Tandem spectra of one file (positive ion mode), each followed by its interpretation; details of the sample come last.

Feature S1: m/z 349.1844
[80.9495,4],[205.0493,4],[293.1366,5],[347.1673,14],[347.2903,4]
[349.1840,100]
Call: Tentative composition C14H30NaO8+. Elutes at 13.1 min.

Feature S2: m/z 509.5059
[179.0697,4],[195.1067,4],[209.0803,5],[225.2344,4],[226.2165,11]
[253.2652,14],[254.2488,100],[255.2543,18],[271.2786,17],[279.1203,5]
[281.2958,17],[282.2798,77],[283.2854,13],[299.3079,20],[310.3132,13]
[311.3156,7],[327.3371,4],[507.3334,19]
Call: [M+H]+ of C32H64N2O2; a weak lead is N-[2-(tetradecanoylamino)ethyl]hexadecanamide, CCCCCCCCCCCCCCCC(=O)NCCNC(=O)CCCCCCCCCCCCC or something close to it. This scan alone may not settle the call. Elutes at 11.2 min.
Candidates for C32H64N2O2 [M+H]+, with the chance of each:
  N-[2-(tetradecanoylamino)ethyl]hexadecanamide, CCCCCCCCCCCCCCCC(=O)NCCNC(=O)CCCCCCCCCCCCC 0.60
  not listed 0.40

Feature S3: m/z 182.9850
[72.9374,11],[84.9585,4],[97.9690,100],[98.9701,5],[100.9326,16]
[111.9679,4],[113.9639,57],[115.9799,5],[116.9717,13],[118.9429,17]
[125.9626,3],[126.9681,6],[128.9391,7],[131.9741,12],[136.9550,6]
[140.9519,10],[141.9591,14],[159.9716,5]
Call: Reads as inorganic or metal-containing ion. Elutes at 13.4 min.

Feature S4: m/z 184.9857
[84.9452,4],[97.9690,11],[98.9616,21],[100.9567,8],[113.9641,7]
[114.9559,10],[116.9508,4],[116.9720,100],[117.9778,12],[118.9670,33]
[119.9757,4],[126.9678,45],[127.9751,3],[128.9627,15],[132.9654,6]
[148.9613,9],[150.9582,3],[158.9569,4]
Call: Reads as inorganic or metal-containing ion. Elutes at 13.2 min.

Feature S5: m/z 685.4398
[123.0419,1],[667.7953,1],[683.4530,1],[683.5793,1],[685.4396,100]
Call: Tentative composition C42H63NaO4P+. Another ion of the same compound would help confirm this. Elutes at 11.9 min.

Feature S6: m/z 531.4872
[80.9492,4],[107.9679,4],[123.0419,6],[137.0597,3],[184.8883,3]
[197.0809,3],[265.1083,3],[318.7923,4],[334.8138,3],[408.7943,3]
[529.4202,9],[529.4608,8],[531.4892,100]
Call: Ion formula C32H64N2NaO2+; adduct and structure open. Another ion of the same compound would help confirm this. Elutes at 11.2 min.

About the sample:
Organism or sample type: Homo sapiens
MS platform: maXis
Study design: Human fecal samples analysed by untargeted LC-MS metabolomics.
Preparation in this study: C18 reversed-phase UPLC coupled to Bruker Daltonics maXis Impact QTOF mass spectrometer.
Method: C18 reversed-phase UPLC, Bruker maXis Impact QTOF
Material: feces
Project: ONR - Human- QTOF
MassIVE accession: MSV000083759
